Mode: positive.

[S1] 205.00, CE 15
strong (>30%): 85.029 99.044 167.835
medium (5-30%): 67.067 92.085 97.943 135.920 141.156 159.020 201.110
No annotation. RT = 2.6 min

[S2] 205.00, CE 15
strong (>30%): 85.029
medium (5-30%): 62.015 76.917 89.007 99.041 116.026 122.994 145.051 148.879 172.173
Unassigned. RT = 2.7 min

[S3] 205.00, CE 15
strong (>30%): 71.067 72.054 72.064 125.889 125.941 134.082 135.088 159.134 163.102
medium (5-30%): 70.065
Unknown. RT = 2.0 min

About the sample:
Acquired on: Waters SYNAPT G2-S
